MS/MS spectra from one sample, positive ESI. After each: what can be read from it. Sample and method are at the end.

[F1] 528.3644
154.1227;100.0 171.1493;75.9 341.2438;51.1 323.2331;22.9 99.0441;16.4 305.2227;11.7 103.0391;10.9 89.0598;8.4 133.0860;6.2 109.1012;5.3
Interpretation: Ion C27H50N3O7+, likely [M+H]+ of C27H49N3O7; structure open. A better scan would help confirm this. Estimated probability 0.78. Elutes at 6.7 min.
Fragment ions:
- 341.2438 = C18H33N2O4+ loss of C9H17NO3
- 323.2331 = C18H31N2O3+
- 305.2227 = C18H29N2O2+
- 171.1493 = C9H19N2O+
- 154.1227 = C9H16NO+
- 109.1012 = C8H13+
- 103.0391 = C4H7O3+
- 99.0441 = C5H7O2+

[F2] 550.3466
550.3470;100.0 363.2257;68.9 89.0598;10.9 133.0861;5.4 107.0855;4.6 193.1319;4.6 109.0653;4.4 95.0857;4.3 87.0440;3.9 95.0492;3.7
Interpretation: Tentative composition C27H49N3NaO7+. Another ion of the same compound would help confirm this. Estimated probability 0.67. Elutes at 6.7 min.
Fragment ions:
- 550.3470 = precursor
- 363.2257 = C18H32N2NaO4+ loss of C9H17NO3
- 193.1319 = C9H18N2NaO+
- 109.0653 = C7H9O+
- 107.0855 = C8H11+
- 95.0857 = C7H11+
- 95.0492 = C6H7O+
- 87.0440 = C4H7O2+

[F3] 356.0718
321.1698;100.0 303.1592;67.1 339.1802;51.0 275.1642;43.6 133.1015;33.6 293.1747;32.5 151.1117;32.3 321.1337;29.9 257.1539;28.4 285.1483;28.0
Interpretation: Small ions: 151.1117 C10H15O+, 133.1015 C10H13+. Elutes at 6.8 min.

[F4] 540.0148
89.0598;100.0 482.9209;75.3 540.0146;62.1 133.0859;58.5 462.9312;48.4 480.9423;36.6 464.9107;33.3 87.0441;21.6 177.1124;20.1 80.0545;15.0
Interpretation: Losses from the precursor: C3H9N to 480.9423. Small ions: 133.0859 C6H13O3+, 89.0598 C4H9O2+, 87.0441 C4H7O2+. Elutes at 6.8 min.

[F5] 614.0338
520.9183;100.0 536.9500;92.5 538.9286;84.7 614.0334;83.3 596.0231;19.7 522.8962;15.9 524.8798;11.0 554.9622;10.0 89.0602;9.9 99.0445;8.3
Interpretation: Reads as inorganic or metal-containing ion. Estimated probability 0.80. Elutes at 6.8 min.

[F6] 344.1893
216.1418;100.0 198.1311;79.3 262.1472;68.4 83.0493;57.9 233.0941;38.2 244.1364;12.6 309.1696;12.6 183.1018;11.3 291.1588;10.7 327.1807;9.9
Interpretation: Ion C17H30NO4S+, likely [M+H]+ of C17H29NO4S; structure open. A better scan would help confirm this. Estimated probability 0.81. Elutes at 6.8 min.
Fragment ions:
- 262.1472 = C12H24NO3S+ loss of C5H6O
- 244.1364 = C12H22NO2S+ loss of C5H8O2
- 216.1418 = C11H22NOS+ loss of C6H8O3
- 198.1311 = C11H20NS+ loss of C6H10O4
- 183.1018 = C10H15O3+ loss of C7H15NOS
- 83.0493 = C5H7O+

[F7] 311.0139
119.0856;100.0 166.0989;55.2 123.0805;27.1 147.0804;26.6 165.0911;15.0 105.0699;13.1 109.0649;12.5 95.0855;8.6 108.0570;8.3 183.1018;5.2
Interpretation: Small ions: 109.0649 C7H9O+, 105.0699 C8H9+, 95.0855 C7H11+. Elutes at 6.8 min.

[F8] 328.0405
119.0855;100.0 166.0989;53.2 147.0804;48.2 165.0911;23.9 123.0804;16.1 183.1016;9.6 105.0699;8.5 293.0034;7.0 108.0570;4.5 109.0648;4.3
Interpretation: Small ions: 123.0804 C8H11O+, 119.0855 C9H11+, 105.0699 C8H9+. Formula candidates: C14H15ClNO4S+ (100% of fragment height). Elutes at 6.8 min.

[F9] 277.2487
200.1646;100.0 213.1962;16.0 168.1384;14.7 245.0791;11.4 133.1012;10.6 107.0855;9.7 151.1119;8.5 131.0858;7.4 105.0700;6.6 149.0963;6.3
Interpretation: Formula candidates: C14H33N2O3+ (80% of fragment height). Elutes at 6.9 min.

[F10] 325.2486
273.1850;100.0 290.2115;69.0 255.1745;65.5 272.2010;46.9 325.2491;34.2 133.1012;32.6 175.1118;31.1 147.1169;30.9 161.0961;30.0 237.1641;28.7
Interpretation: Ion C18H33N2O3+, likely [M+H]+ of C18H32N2O3; structure open. A better scan would help confirm this. Estimated probability 0.85. Elutes at 7.0 min.
Fragment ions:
- 325.2491 = precursor
- 290.2115 = C18H28NO2+ loss of H2O + NH3
- 272.2010 = C18H26NO+ loss of 2 H2O + NH3
- 175.1118 = C12H15O+ loss of C6H18N2O2
- 161.0961 = C11H13O+ loss of C7H20N2O2
- 147.1169 = C11H15+ loss of C7H18N2O3
- 133.1012 = C10H13+ loss of C8H20N2O3

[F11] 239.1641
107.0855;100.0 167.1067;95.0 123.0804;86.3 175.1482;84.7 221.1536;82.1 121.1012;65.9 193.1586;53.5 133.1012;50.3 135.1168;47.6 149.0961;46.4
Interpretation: Ion C14H23O3+, likely [M+H]+ of C14H22O3; structure open. Estimated probability 0.72. Elutes at 7.0 min.
Fragment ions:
- 221.1536 = C14H21O2+ loss of H2O
- 193.1586 = C13H21O+ loss of CH2O2
- 175.1482 = C13H19+ loss of CH2O2 + H2O
- 167.1067 = C10H15O2+ loss of C4H8O
- 149.0961 = C10H13O+ loss of C4H10O2
- 135.1168 = C10H15+ loss of C4H8O3
- 133.1012 = C10H13+ loss of C4H10O3
- 123.0804 = C8H11O+ loss of C6H12O2
- 121.1012 = C9H13+ loss of C5H10O3
- 107.0855 = C8H11+ loss of C6H12O3

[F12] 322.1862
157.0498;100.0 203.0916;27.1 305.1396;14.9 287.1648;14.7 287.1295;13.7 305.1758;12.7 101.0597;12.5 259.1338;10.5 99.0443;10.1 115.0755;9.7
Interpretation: Ion C14H28NO7+, likely [M+NH4]+ of C14H24O7; structure open. Estimated probability 0.86. Elutes at 7.0 min.
Fragment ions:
- 203.0916 = C9H15O5+ loss of C5H13NO2
- 157.0498 = C7H9O4+ loss of C7H19NO3
- 115.0755 = C6H11O2+
- 101.0597 = C5H9O2+
- 99.0443 = C5H7O2+

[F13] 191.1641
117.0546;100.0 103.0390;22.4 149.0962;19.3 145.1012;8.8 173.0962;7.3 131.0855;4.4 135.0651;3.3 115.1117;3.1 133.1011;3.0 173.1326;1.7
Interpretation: Tentative composition C10H23O3+. Another ion of the same compound would help confirm this. Much of the strong signal is not assigned to this ion. Elutes at 7.1 min.

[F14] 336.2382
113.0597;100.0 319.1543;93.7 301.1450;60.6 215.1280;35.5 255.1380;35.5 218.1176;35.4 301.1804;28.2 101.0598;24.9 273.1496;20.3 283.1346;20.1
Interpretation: Tentative composition C16H34NO6+. A better scan would help confirm this. Elutes at 7.1 min.

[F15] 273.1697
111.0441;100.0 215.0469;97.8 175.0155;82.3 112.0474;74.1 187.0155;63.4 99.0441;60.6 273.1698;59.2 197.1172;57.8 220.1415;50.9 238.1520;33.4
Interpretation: Tentative composition C14H25O5+. Another ion of the same compound would help confirm this. Much of the strong signal is not assigned to this ion. Elutes at 7.1 min.

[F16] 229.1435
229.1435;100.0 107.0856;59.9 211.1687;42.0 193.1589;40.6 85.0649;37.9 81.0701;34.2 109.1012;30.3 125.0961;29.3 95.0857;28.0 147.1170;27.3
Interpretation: Ion C12H21O4+, likely [M+H]+ of C12H20O4; structure open. Estimated probability 0.83. Elutes at 7.1 min.
Fragment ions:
- 229.1435 = precursor
- 147.1170 = C11H15+ loss of CH6O4
- 125.0961 = C8H13O+ loss of C4H8O3
- 109.1012 = C8H13+ loss of C4H8O4
- 107.0856 = C8H11+ loss of C4H10O4
- 95.0857 = C7H11+ loss of C5H10O4
- 85.0649 = C5H9O+ loss of C7H12O3
- 81.0701 = C6H9+ loss of C6H12O4

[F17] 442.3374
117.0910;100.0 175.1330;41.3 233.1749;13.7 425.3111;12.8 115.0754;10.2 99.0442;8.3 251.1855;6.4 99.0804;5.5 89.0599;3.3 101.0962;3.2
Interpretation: [M+NH4]+ of C21H44O8, probably PPG (7), CC(O)COC(C)COC(C)COC(C)COC(C)COC(C)COC(C)CO. Class: Organooxygen compounds. Estimated probability 0.75. Elutes at 7.1 min.
Candidates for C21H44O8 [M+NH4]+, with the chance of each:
- PPG (7), CC(O)COC(C)COC(C)COC(C)COC(C)COC(C)COC(C)CO 0.75
- CC(O)COCC(C)OCC(C)OCC(C)OCC(C)OCC(C)OCC(C)O 0.04
- something else 0.21
Fragment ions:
- 425.3111 = C21H45O8+ loss of NH3
- 251.1855 = C12H27O5+ loss of C9H21NO3
- 233.1749 = C12H25O4+
- 175.1330 = C9H19O3+
- 117.0910 = C6H13O2+
- 115.0754 = C6H11O2+
- 99.0804 = C6H11O+
- 99.0442 = C5H7O2+

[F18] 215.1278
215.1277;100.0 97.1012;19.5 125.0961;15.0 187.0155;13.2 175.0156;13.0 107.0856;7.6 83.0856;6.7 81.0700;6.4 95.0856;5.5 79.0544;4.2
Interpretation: Ion C11H19O4+, likely [M+H]+ of C11H18O4; structure open. Estimated probability 0.80. Elutes at 7.1 min.
Fragment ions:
- 215.1277 = precursor
- 125.0961 = C8H13O+ loss of C3H6O3
- 107.0856 = C8H11+ loss of C3H8O4
- 97.1012 = C7H13+ loss of C4H6O4
- 95.0856 = C7H11+ loss of C4H8O4
- 83.0856 = C6H11+ loss of C5H8O4
- 81.0700 = C6H9+ loss of C5H10O4
- 79.0544 = C6H7+ loss of C5H12O4

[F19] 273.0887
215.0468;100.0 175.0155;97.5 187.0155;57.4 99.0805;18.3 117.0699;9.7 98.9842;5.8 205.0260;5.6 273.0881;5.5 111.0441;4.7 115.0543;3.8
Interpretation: Tentative composition C12H18O5P+. Estimated probability 0.78. Elutes at 7.1 min.
Fragment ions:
- 273.0881 = precursor
- 215.0468 = C9H12O4P+ loss of C3H6O
- 205.0260 = C7H10O5P+ loss of C5H8
- 187.0155 = C7H8O4P+ loss of C5H10O
- 175.0155 = C6H8O4P+ loss of C6H10O
- 117.0699 = C9H9+ loss of C3H9O5P
- 111.0441 = C6H7O2+ loss of C6H11O3P
- 99.0805 = C6H11O+ loss of C6H7O4P
- 98.9842 = H4O4P+ loss of C12H14O

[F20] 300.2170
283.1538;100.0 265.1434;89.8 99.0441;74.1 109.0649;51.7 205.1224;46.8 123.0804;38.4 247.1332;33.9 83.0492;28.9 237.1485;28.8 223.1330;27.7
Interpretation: Tentative composition C16H30NO4+. A better scan would help confirm this. Estimated probability 0.70. Elutes at 7.2 min.
Fragment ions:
- 237.1485 = C14H21O3+ loss of C2H9NO
- 223.1330 = C13H19O3+ loss of C3H11NO
- 205.1224 = C13H17O2+ loss of C3H13NO2
- 123.0804 = C8H11O+ loss of C8H19NO3
- 109.0649 = C7H9O+ loss of C9H21NO3
- 99.0441 = C5H7O2+
- 83.0492 = C5H7O+

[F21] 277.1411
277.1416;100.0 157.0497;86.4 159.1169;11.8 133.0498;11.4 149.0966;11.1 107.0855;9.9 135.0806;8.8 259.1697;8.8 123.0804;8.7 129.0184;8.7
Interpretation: Ion C14H22NaO4+, likely [M+Na]+ of C14H22O4; structure open. Estimated probability 0.75. Elutes at 7.2 min.
Fragment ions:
- 277.1416 = precursor
- 159.1169 = C12H15+ loss of C2H7NaO4
- 157.0497 = C7H9O4+ loss of C7H13Na
- 149.0966 = C10H13O+ loss of C4H9NaO3
- 135.0806 = C9H11O+ loss of C5H11NaO3
- 133.0498 = C5H9O4+ loss of C9H13Na
- 129.0184 = C5H5O4+ loss of C9H17Na
- 123.0804 = C8H11O+ loss of C6H11NaO3
- 107.0855 = C8H11+ loss of C6H11NaO4

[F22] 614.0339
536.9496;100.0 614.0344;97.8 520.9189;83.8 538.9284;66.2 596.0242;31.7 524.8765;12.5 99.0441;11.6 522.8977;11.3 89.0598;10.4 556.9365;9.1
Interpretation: Reads as inorganic or metal-containing ion. Estimated probability 0.80. Elutes at 7.2 min.

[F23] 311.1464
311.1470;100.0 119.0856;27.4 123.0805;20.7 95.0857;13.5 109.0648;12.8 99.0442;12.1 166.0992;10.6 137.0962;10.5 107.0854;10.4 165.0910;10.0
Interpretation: Tentative composition C14H24NaO6+. Estimated probability 0.67. Elutes at 7.2 min.
Fragment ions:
- 311.1470 = precursor
- 166.0992 = C10H14O2+•
- 165.0910 = C10H13O2+ loss of C4H11NaO4
- 137.0962 = C9H13O+ loss of C5H11NaO5
- 123.0805 = C8H11O+ loss of C6H13NaO5
- 119.0856 = C9H11+ loss of C5H13NaO6
- 109.0648 = C7H9O+
- 107.0854 = C8H11+
- 99.0442 = C5H7O2+
- 95.0857 = C7H11+

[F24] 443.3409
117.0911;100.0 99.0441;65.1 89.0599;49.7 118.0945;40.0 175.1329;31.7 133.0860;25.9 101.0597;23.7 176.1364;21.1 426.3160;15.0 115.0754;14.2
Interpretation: [M+NH4]+ of C21H44O8; a weak lead is PPG (7), CC(O)COC(C)COC(C)COC(C)COC(C)COC(C)COC(C)CO or something close to it. What was isolated is the M+1 isotope of that ion. Estimated probability 0.51. Elutes at 7.2 min.

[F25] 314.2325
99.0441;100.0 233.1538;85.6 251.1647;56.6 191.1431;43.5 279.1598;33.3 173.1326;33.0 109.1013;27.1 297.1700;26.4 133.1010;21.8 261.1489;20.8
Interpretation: Ion C17H32NO4+, likely [M+NH4]+ of C17H28O4; structure open. Estimated probability 0.80. Elutes at 7.3 min.
Fragment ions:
- 251.1647 = C15H23O3+ loss of C2H9NO
- 233.1538 = C15H21O2+ loss of C2H11NO2
- 133.1010 = C10H13+ loss of C7H19NO4
- 109.1013 = C8H13+
- 99.0441 = C5H7O2+

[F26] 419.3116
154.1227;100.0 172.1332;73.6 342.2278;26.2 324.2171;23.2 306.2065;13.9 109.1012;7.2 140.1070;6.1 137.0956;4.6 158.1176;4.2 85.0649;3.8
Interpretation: Tentative composition C21H43N2O6+. Estimated probability 0.75. Elutes at 7.3 min.
Fragment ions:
- 342.2278 = C18H32NO5+ loss of C3H11NO
- 324.2171 = C18H30NO4+ loss of C3H13NO2
- 306.2065 = C18H28NO3+ loss of C3H15NO3
- 172.1332 = C9H18NO2+
- 158.1176 = C8H16NO2+
- 154.1227 = C9H16NO+
- 140.1070 = C8H14NO+
- 137.0956 = C9H13O+
- 109.1012 = C8H13+

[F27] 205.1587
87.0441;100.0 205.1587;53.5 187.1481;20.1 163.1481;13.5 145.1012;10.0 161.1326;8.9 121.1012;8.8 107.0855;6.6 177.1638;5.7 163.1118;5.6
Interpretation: Ion formula C14H21O+; adduct and structure open. Much of the strong signal is not assigned to this ion. Elutes at 7.4 min.

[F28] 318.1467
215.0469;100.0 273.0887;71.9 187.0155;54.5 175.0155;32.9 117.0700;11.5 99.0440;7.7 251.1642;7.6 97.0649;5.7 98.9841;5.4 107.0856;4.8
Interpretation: Losses from the precursor: C2H7N to 273.0887. Small ions: 117.0700 C9H9+, 99.0440 C5H7O2+, 97.0649 C6H9O+. Formula candidates: C14H25NO5P+ (90% of fragment height). Elutes at 7.4 min.

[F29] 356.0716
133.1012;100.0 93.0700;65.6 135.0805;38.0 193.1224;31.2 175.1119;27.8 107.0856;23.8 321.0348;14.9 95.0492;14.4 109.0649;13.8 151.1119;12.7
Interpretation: Losses from the precursor: H2O + NH3 to 321.0348. Small ions: 151.1119 C10H15O+, 135.0805 C9H11O+, 133.1012 C10H13+, 109.0649 C7H9O+, 107.0856 C8H11+, 95.0492 C6H7O+, 93.0700 C7H9+. Formula candidates: C16H19ClNO4S+ (91% of fragment height). Elutes at 7.5 min.

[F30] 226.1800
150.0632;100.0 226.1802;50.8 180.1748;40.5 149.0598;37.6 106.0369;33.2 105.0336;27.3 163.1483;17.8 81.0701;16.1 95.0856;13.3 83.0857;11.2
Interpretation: Ion formula C13H24NO2+; adduct and structure open. A better scan would help confirm this. Elutes at 7.5 min.

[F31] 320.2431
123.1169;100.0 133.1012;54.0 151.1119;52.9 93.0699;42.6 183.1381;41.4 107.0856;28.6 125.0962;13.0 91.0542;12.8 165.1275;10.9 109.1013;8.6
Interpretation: Ion C16H34NO5+, likely [M+NH4]+ of C16H30O5; structure open. Estimated probability 0.89. Elutes at 7.5 min.
Fragment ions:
- 165.1275 = C11H17O+ loss of C5H17NO4
- 151.1119 = C10H15O+ loss of C6H19NO4
- 133.1012 = C10H13+ loss of C6H21NO5
- 125.0962 = C8H13O+ loss of C8H21NO4
- 123.1169 = C9H15+ loss of C7H19NO5
- 109.1013 = C8H13+
- 107.0856 = C8H11+
- 93.0699 = C7H9+
- 91.0542 = C7H7+

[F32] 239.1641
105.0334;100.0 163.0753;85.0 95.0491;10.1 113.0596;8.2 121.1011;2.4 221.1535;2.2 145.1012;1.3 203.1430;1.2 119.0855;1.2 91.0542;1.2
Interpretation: Ion C14H23O3+, likely [M+H]+ of C14H22O3; structure open. Estimated probability 0.84. Elutes at 7.5 min.
Fragment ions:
- 113.0596 = C6H9O2+ loss of C8H14O
- 105.0334 = C7H5O+ loss of C7H18O2
- 95.0491 = C6H7O+ loss of C8H16O2

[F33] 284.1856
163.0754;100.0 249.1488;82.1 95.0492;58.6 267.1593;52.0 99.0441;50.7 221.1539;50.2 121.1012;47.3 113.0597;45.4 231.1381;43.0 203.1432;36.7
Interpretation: Ion C15H26NO4+, likely [M+NH4]+ of C15H22O4; structure open. Estimated probability 0.93. Elutes at 7.5 min.
Fragment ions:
- 267.1593 = C15H23O4+ loss of NH3
- 249.1488 = C15H21O3+ loss of H2O + NH3
- 231.1381 = C15H19O2+ loss of 2 H2O + NH3
- 221.1539 = C14H21O2+ loss of CH5NO2
- 203.1432 = C14H19O+ loss of CH7NO3
- 121.1012 = C9H13+ loss of C6H13NO4
- 113.0597 = C6H9O2+ loss of C9H17NO2
- 99.0441 = C5H7O2+ loss of C10H19NO2
- 95.0492 = C6H7O+ loss of C9H19NO3

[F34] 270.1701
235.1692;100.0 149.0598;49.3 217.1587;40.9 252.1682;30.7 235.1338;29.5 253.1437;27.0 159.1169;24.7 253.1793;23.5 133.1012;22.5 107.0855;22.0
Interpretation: Ion C14H24NO4+, likely [M+NH4]+ of C14H20O4; structure open. Estimated probability 0.76. Elutes at 7.5 min.
Fragment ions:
- 253.1437 = C14H21O4+ loss of NH3
- 235.1338 = C14H19O3+ loss of H2O + NH3
- 159.1169 = C12H15+ loss of C2H9NO4
- 133.1012 = C10H13+ loss of C4H11NO4
- 107.0855 = C8H11+ loss of C6H13NO4

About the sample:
Source given for the study: environmental samples
MS platform: Q Exactive
Study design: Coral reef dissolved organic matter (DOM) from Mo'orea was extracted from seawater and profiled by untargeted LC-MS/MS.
Material: seawater DOM (PPL extract)
Setting: coral reef, Mo'orea
Method: Q Exactive LC-MS/MS, PPL extract
Project: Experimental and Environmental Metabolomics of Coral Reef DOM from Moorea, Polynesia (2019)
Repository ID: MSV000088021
